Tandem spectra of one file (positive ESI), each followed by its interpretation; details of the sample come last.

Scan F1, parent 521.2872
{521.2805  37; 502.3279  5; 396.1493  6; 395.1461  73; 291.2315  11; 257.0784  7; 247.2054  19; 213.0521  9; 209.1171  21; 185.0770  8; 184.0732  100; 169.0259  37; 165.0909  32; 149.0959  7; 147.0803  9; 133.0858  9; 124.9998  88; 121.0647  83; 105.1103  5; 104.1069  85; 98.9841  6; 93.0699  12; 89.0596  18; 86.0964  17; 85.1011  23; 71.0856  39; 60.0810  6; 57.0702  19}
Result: Low-mass fragments fit 149.0959 C10H13O+, 133.0858 C6H13O3+, 121.0647 C8H9O+, 104.1069 C5H14NO+, 93.0699 C7H9+, 89.0596 C4H9O2+, 86.0964 C5H12N+, 85.1011 C6H13+, 71.0856 C5H11+, 60.0810 C3H10N+, 57.0702 C4H9+. Often a marker: 104.1069 (choline), 89.0596 (polyethylene glycol unit); isomers are possible. No confident formula. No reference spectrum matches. Elutes at 6.3 min.

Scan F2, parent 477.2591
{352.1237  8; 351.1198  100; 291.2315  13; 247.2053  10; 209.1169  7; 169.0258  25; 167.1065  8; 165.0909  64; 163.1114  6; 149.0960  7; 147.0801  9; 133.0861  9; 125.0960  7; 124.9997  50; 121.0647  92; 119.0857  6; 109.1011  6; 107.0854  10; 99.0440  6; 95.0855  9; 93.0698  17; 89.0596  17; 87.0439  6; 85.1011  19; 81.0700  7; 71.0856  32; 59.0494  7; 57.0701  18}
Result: Low-mass fragments fit 163.1114 C11H15O+, 149.0960 C10H13O+, 133.0861 C6H13O3+, 121.0647 C8H9O+, 119.0857 C9H11+, 109.1011 C8H13+, 107.0854 C8H11+, 99.0440 C5H7O2+, 95.0855 C7H11+, 93.0698 C7H9+, 89.0596 C4H9O2+, 87.0439 C4H7O2+, 85.1011 C6H13+, 81.0700 C6H9+, 71.0856 C5H11+, 59.0494 C3H7O+, 57.0701 C4H9+. Often a marker: 89.0596 (polyethylene glycol unit); isomers are possible. Formula candidates: C23H42O8P+, score 0.17. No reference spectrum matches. Elutes at 6.3 min.

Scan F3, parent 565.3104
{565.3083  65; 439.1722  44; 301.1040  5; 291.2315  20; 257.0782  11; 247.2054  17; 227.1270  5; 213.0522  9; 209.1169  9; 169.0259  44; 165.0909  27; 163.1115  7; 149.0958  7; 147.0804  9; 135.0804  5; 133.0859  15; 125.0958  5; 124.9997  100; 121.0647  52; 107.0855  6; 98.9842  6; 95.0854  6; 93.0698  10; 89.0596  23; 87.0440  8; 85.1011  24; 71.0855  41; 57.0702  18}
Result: Low-mass fragments fit 163.1115 C11H15O+, 149.0958 C10H13O+, 135.0804 C9H11O+, 133.0859 C6H13O3+, 121.0647 C8H9O+, 107.0855 C8H11+, 95.0854 C7H11+, 93.0698 C7H9+, 89.0596 C4H9O2+, 87.0440 C4H7O2+, 85.1011 C6H13+, 71.0855 C5H11+, 57.0702 C4H9+. Often a marker: 133.0859 (polyethylene glycol unit), 89.0596 (polyethylene glycol unit); isomers are possible. No confident formula. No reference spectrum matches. Elutes at 6.3 min.

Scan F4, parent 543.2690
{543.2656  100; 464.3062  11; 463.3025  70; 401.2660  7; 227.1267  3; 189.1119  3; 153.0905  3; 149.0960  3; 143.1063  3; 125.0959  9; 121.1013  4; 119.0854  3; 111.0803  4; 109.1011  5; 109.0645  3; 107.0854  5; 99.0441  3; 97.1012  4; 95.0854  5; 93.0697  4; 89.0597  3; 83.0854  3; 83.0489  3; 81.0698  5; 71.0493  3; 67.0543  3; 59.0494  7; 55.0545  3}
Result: Precursor loses HPO3 to 463.3025. Low-mass fragments fit 121.1013 C9H13+, 111.0803 C7H11O+, 109.1011 C8H13+, 107.0854 C8H11+, 97.1012 C7H13+, 95.0854 C7H11+, 93.0697 C7H9+, 81.0698 C6H9+, 59.0494 C3H7O+. Formula candidates: C25H45NaO9P+, score 0.32. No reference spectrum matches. Elutes at 6.3 min.

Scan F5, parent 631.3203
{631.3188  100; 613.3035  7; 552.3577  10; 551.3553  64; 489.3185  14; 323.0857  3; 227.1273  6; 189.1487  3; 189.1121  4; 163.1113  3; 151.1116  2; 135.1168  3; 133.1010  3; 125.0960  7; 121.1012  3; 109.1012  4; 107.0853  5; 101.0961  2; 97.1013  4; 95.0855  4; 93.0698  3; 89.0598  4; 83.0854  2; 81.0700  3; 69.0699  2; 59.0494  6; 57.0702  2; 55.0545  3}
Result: Precursor loses HPO3 to 551.3553. Low-mass fragments fit 121.1012 C9H13+, 109.1012 C8H13+, 107.0853 C8H11+, 97.1013 C7H13+, 95.0855 C7H11+, 89.0598 C4H9O2+, 81.0700 C6H9+, 59.0494 C3H7O+. No confident formula. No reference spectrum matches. Elutes at 6.4 min.

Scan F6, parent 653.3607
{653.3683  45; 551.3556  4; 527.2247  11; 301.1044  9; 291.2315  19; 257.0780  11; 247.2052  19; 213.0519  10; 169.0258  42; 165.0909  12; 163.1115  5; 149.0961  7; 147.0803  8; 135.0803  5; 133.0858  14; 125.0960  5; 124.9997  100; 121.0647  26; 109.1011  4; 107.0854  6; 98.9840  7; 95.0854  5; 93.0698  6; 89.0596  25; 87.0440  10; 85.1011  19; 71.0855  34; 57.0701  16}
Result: Low-mass fragments fit 149.0961 C10H13O+, 133.0858 C6H13O3+, 121.0647 C8H9O+, 107.0854 C8H11+, 93.0698 C7H9+, 89.0596 C4H9O2+, 87.0440 C4H7O2+, 85.1011 C6H13+, 71.0855 C5H11+, 57.0701 C4H9+. Often a marker: 89.0596 (polyethylene glycol unit); isomers are possible. No confident formula. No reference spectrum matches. Elutes at 6.4 min.

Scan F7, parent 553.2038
{553.2043  100 "precursor"; 432.1710  2; 431.1671  13 "C21H28NaO8+"; 334.0974  1; 333.0940  17 "C15H18NaO7+"; 291.1927  1 "C16H28NaO3+"; 233.0778  2 "C11H14NaO4+"; 227.1271  2 "C12H19O4+"; 189.1121  2 "C9H17O4+"; 158.1536  1; 150.0629  1; 149.0595  2 "C9H9O2+"; 125.0960  2; 123.0803  1 "C8H11O+"; 121.1012  1 "C9H13+"; 111.0801  1 "C7H11O+"; 109.1012  2 "C8H13+"; 107.0856  1 "C8H11+"; 97.1010  2 "C7H13+"; 95.0854  2 "C7H11+"; 93.0699  1 "C7H9+"; 89.0597  1 "C4H9O2+"; 83.0853  1 "C6H11+"; 81.0699  2 "C6H9+"; 67.0543  2 "C5H7+"; 59.0494  2 "C3H7O+"; 57.0701  1 "C4H9+"; 55.0546  1 "C4H7+"}
Result: Ion C28H34NaO10+, likely [M+Na]+ of C28H34O10; structure open. (p = 0.80). Elutes at 6.7 min.

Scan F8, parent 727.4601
{727.4579  100 "precursor"; 681.4321  5; 415.2321  3 "C21H35O8+"; 227.1272  16 "C12H19O4+"; 189.1119  10 "C9H17O4+"; 184.0735  4 "C9H12O4+•"; 153.0906  4 "C9H13O2+"; 135.0805  3 "C9H11O+"; 133.1011  3 "C10H13+"; 133.0855  3 "C6H13O3+"; 125.0959  12; 121.1010  3 "C9H13+"; 111.0805  3 "C7H11O+"; 109.1010  6 "C8H13+"; 107.0854  6 "C8H11+"; 97.1011  8 "C7H13+"; 95.0854  7 "C7H11+"; 93.0698  5 "C7H9+"; 89.0595  7 "C4H9O2+"; 87.0439  3 "C4H7O2+"; 85.0647  3 "C5H9O+"; 83.0854  4 "C6H11+"; 81.0698  6 "C6H9+"; 71.0855  3 "C5H11+"; 69.0698  3 "C5H9+"; 67.0543  5 "C5H7+"; 59.0494  3 "C3H7O+"; 55.0544  4 "C4H7+"}
Result: Ion C37H68NaO12+, likely [M+Na]+ of C37H68O12; structure open. Another ion of the same compound would help confirm this. (p = 0.74). Elutes at 7.1 min.

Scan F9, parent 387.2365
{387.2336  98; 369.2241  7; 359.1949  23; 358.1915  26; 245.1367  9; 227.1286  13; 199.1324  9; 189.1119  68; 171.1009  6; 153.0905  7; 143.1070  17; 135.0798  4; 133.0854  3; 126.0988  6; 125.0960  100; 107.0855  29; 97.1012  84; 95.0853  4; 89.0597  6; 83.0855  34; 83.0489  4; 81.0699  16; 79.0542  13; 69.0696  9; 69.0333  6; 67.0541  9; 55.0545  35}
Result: Formula candidates: C20H35O7+, score 0.83. If right, neutral C20H34O7, [M+H]+. Assuming C20H35O7+: assigned ions: 199.1324 C11H19O3+, 189.1119 C9H17O4+, 171.1009 C9H15O3+, 153.0905 C9H13O2+, 143.1070 C8H15O2+, 107.0855 C8H11+, 97.1012 C7H13+, 89.0597 C4H9O2+, 83.0855 C6H11+, 81.0699 C6H9+, 79.0542 C6H7+, 69.0696 C5H9+, 69.0333 C4H5O+, 67.0541 C5H7+, 55.0545 C4H7+. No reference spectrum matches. Elutes at 9.2 min.

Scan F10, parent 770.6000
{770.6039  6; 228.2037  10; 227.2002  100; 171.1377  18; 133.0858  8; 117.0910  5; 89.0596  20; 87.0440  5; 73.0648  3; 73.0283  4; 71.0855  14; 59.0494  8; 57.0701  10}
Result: Low-mass fragments fit 171.1377 C10H19O2+, 133.0858 C6H13O3+, 117.0910 C6H13O2+, 89.0596 C4H9O2+, 71.0855 C5H11+, 59.0494 C3H7O+, 57.0701 C4H9+. Often a marker: 89.0596 (polyethylene glycol unit); isomers are possible. No confident formula. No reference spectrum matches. Elutes at 9.3 min.

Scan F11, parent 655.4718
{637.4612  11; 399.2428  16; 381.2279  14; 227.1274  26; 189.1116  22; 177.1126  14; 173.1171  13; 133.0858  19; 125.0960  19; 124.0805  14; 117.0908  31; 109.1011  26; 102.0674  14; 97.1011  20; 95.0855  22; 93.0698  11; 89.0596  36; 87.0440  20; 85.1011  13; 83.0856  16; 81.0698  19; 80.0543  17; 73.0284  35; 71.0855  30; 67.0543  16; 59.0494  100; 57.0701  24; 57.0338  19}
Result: Precursor loses H2O to 637.4612. Low-mass fragments fit 173.1171 C9H17O3+, 133.0858 C6H13O3+, 117.0908 C6H13O2+, 109.1011 C8H13+, 97.1011 C7H13+, 95.0855 C7H11+, 93.0698 C7H9+, 89.0596 C4H9O2+, 87.0440 C4H7O2+, 85.1011 C6H13+, 83.0856 C6H11+, 81.0698 C6H9+, 73.0284 C3H5O2+, 71.0855 C5H11+, 67.0543 C5H7+, 59.0494 C3H7O+, 57.0701 C4H9+, 57.0338 C3H5O+. Often a marker: 133.0858 (polyethylene glycol unit), 89.0596 (polyethylene glycol unit); isomers are possible. No confident formula. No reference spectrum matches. Elutes at 9.5 min.

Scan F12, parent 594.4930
{594.4984  3 "precursor"; 310.3099  10 "C20H40NO+"; 228.2036  7; 227.2002  100 "C14H27O2+"; 210.1854  6 "C13H24NO+"; 207.1354  4; 172.1409  3; 171.1377  58 "C10H19O2+"; 149.0960  3; 133.0858  4; 117.0909  3; 95.0854  4; 89.0596  13; 87.0440  3; 85.1012  5 "C6H13+"; 81.0698  4 "C6H9+"; 71.0856  13 "C5H11+"; 59.0494  10 "C3H7O+"; 57.0701  11 "C4H9+"}
Result: Best ion formula, uncertain: C32H68NO8+. Likely class: Fatty Acyls. (p = 0.58). Elutes at 9.5 min.
Structure candidates for C32H64O8 [M+NH4]+, most likely first: CCCCCCCCCCCC(=O)OCCOCCOCCOCCOCCOCCOCCCCCCCC, p=0.14 | CCCCCCCCCCCCOCCOCCOCCOCCOCCOCCOC(=O)CCCCCCC, p=0.04 | none of these, p=0.82

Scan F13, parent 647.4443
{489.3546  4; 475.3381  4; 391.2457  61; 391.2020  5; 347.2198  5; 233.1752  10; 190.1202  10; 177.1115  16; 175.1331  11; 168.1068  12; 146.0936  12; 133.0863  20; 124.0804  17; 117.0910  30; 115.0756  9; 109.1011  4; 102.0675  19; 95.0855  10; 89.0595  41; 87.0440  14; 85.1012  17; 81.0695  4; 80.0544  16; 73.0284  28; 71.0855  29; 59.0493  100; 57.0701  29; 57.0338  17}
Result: Low-mass fragments fit 133.0863 C6H13O3+, 117.0910 C6H13O2+, 115.0756 C6H11O2+, 95.0855 C7H11+, 89.0595 C4H9O2+, 87.0440 C4H7O2+, 85.1012 C6H13+, 73.0284 C3H5O2+, 71.0855 C5H11+, 59.0493 C3H7O+, 57.0701 C4H9+, 57.0338 C3H5O+. Often a marker: 133.0863 (polyethylene glycol unit), 89.0595 (polyethylene glycol unit); isomers are possible. No confident formula. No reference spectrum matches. Elutes at 9.8 min.

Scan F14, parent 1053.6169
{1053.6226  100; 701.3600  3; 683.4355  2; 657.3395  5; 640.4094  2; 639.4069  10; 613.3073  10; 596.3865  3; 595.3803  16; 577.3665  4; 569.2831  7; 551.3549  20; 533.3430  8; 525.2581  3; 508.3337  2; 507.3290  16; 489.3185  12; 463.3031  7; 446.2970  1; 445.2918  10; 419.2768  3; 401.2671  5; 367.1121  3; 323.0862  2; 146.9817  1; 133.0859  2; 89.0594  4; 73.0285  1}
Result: Low-mass fragments fit 133.0859 C6H13O3+, 89.0594 C4H9O2+, 73.0285 C3H5O2+. Often a marker: 89.0594 (polyethylene glycol unit); isomers are possible. No confident formula. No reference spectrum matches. Elutes at 10.3 min.

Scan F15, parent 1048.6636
{1032.6442  25; 1031.6406  100 "C54H96O16P+ (NH3 lost)"; 1031.4269  5; 653.3605  5; 609.3347  13; 565.3130  10; 521.2847  10; 335.2574  17 "C21H35O3+"; 291.2314  85 "C19H31O2+"; 257.0789  8 "C8H18O7P+"; 247.2053  63 "C17H27O+"; 213.0520  8 "C6H14O6P+"; 209.1169  10 "C12H17O3+"; 169.0254  24 "C4H10O5P+"; 165.0909  26 "C10H13O2+"; 163.1112  10 "C11H15O+"; 149.0956  12 "C10H13O+"; 147.0802  21 "C10H11O+"; 135.1166  5 "C10H15+"; 135.0801  5 "C9H11O+"; 133.0858  17; 131.0701  9 "C6H11O3+"; 124.9997  33 "C2H6O4P+"; 121.0648  50 "C8H9O+"; 93.0698  11 "C7H9+"; 89.0596  31; 87.0440  20 "C4H7O2+"; 85.1011  53 "C6H13+"}
Result: Ion C54H99NO16P+, likely [M+NH4]+ of C54H95O16P; structure open. (p = 0.83). Elutes at 10.3 min.
Structure candidates for C54H95O16P [M+NH4]+, most likely first: CCCCCCCCCc1ccc(OCCOCCOCCOCCOCCOCCOP(=O)(O)OCCOCCOCCOCCOCCOCCOc2ccc(CCCCCCCCC)cc2)cc1 (in silico), p=0.11 | CCCCCCCCCc1ccccc1OCCOCCOCCOCCOCCOCCOP(=O)(O)OCCOCCOCCOCCOCCOCCOc1ccccc1CCCCCCCCC, p=0.08 | CCC(C)CCC(CC)c1ccc(OCCOCCOCCOCCOCCOCCOP(=O)(O)OCCOCCOCCOCCOCCOCCOc2ccc(C(CC)CCC(C)CC)cc2)cc1, p=0.06 | none of these, p=0.75

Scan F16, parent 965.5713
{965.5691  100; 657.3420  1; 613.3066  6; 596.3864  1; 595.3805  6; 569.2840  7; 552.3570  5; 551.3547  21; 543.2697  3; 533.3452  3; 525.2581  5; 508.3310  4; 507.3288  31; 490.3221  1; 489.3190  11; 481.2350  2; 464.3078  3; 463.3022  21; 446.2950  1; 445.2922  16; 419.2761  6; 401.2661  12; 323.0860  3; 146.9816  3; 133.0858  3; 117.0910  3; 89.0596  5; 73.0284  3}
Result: Low-mass fragments fit 133.0858 C6H13O3+, 117.0910 C6H13O2+, 89.0596 C4H9O2+, 73.0284 C3H5O2+. Often a marker: 89.0596 (polyethylene glycol unit); isomers are possible. No confident formula. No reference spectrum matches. Elutes at 10.5 min.

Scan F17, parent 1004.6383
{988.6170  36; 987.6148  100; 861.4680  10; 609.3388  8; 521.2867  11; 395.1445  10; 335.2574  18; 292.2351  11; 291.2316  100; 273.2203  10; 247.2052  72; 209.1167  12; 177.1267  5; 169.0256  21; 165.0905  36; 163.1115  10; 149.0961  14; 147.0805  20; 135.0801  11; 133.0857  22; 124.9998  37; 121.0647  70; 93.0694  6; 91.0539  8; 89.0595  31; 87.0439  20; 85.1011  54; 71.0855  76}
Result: Low-mass fragments fit 163.1115 C11H15O+, 149.0961 C10H13O+, 135.0801 C9H11O+, 133.0857 C6H13O3+, 121.0647 C8H9O+, 93.0694 C7H9+, 91.0539 C7H7+, 89.0595 C4H9O2+, 87.0439 C4H7O2+, 85.1011 C6H13+, 71.0855 C5H11+. Often a marker: 133.0857 (polyethylene glycol unit), 89.0595 (polyethylene glycol unit); isomers are possible. No confident formula. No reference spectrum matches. Elutes at 10.5 min.

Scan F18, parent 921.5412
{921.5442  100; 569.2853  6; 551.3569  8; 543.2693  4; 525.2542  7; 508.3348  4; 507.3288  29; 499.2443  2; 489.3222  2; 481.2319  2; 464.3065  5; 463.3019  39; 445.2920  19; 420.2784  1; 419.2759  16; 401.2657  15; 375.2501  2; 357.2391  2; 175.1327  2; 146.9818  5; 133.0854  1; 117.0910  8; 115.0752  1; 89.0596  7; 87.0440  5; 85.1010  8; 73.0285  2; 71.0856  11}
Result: Low-mass fragments fit 117.0910 C6H13O2+, 89.0596 C4H9O2+, 87.0440 C4H7O2+, 85.1010 C6H13+, 73.0285 C3H5O2+, 71.0856 C5H11+. Often a marker: 89.0596 (polyethylene glycol unit); isomers are possible. No confident formula. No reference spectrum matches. Elutes at 10.7 min.

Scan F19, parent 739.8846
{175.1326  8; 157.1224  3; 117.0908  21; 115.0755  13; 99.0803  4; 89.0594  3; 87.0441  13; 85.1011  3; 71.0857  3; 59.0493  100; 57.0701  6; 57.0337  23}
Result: Low-mass fragments fit 117.0908 C6H13O2+, 115.0755 C6H11O2+, 87.0441 C4H7O2+, 59.0493 C3H7O+, 57.0701 C4H9+, 57.0337 C3H5O+. No confident formula. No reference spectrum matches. Elutes at 10.9 min.

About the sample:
Source given for the study: built environment
Acquired on: Q Exactive
Surface location: garbage_can
Material: plastic surface swab
Setting: teaching building
Extract: 50% ethanol
Method: C18 positive ESI Q Exactive Plus
Data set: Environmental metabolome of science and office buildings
